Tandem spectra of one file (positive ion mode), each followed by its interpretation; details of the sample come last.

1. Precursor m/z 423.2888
major (over 10%): 240.2317 [C15H30NO+]	423.2887 [precursor]	241.2358.
Interpretation: Likely CCCCCCCCCCCC(=O)NCCC[N+](C)(C)CC(O)CS(=O)(=O)[O-] or a close isomer (C20H42N2O5S, [M+H]+). Eluted at 3.4 min.
Candidates for C20H42N2O5S [M+H]+, with the chance of each: CCCCCCCCCCCC(=O)NCCC[N+](C)(C)CC(O)CS(=O)(=O)[O-] 0.77; other 0.23

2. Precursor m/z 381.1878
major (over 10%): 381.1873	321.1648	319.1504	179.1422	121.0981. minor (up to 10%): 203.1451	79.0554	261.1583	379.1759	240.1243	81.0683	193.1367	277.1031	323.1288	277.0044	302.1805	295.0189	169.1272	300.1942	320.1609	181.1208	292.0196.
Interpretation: The ion is C18H30NaO7+. A better scan would help confirm this. Eluted at 3.4 min.

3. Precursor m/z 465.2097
major (over 10%): 465.2086 [precursor]	405.1880 [C20H30NaO7+]	119.0861 [C9H11+]. minor (up to 10%): 147.1166 [C11H15+]	93.0717	285.1445	99.0783	105.0701 [C8H9+]	107.0847 [C8H11+]	407.1949	120.0892	145.1015 [C11H13+]	91.0559	148.1230	143.0836	437.2287	207.1315	391.1430	205.1540	289.2469	345.1573 [C16H25O8+]	306.1897.
Interpretation: Tentative composition C22H34NaO9+. Eluted at 3.4 min.

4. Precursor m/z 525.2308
major (over 10%): 525.2317 [precursor]	465.2082 [C22H34NaO9+]	145.1006 [C11H13+]	161.1315. minor (up to 10%): 523.2858	117.0689	466.2177	115.0557 [C9H7+]	157.0986	159.1151	345.1779 [C13H29O10+]	203.1434 [C14H19O+]	405.1890	91.0551 [C7H7+]	95.0505 [C6H7O+]	129.0700 [C10H9+]	188.1523	105.0718	146.1030	344.2358 [C22H32O3+•]	217.2059	83.0848 [C6H11+].
Interpretation: Tentative composition C24H38NaO11+. Eluted at 3.4 min.

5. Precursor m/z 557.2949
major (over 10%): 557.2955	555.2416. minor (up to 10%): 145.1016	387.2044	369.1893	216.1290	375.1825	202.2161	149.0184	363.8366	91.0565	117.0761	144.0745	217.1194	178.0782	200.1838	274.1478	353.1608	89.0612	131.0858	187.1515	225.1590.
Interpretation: Low-mass fragments fit 145.1016 C11H13+, 131.0858 C10H11+. Eluted at 3.4 min.

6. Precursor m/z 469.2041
major (over 10%): 469.2036 [precursor]	409.1833 [C19H30NaO8+]	467.2263	147.1166 [C11H15+]	407.2038 [C20H32NaO7+]	105.0708 [C8H9+]	119.0853 [C9H11+]. minor (up to 10%): 225.0057	349.1644	91.0553 [C7H7+]	143.0339 [C6H7O4+]	289.1411 [C15H22NaO4+]	410.1892	466.2106	133.0879	85.1019 [C6H13+]	151.0987	117.0727	93.0719	165.1268 [C11H17O+]	206.9912 [C7H4NaO6+]	103.0558.
Interpretation: C21H34NaO10+; most likely C21H34O10 as [M+Na]+. No structure assigned. This ion alone may not settle the call. Eluted at 3.4 min.

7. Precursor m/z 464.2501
major (over 10%): 147.1171 [C11H15+]	119.0871	91.0537 [C7H7+]	407.2076	405.1940	79.0552 [C6H7+]. minor (up to 10%): 105.0699 [C8H9+]	205.1592 [C14H21O+]	265.1762	145.0990	267.1590 [C15H23O4+]	207.1384 [C13H19O2+]	409.1506	121.1028	132.0931	148.1211	81.0710 [C6H9+]	189.1142	461.3114	187.1483 [C14H19+]	229.0980	354.2624.
Interpretation: C21H38NO10+; most likely C21H34O10 as [M+NH4]+. No structure assigned. Eluted at 3.4 min.

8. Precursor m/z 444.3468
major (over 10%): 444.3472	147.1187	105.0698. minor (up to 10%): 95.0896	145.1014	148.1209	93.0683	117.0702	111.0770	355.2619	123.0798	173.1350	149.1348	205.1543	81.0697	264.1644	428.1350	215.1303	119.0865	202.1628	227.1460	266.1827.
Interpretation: Tentative composition C28H46NO3+. Eluted at 3.5 min.

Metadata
Species: Homo sapiens
Mass spectrometer: maXis
Preparation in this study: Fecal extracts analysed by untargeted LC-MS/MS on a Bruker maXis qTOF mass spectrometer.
Study design: Fecal samples from American Gut participants were profiled by untargeted LC-MS/MS to demonstrate feature-based molecular networking. Participants are grouped by how many types of plants they eat per week, and other lifestyle factors are recorded.
Sample metadata: method: maXis qTOF LC-MS/MS; plant types per week: fewer than 5; material: feces
Study: Feature-Based Molecular Networking Workshop - American Gut subset with metadata for plant consumption
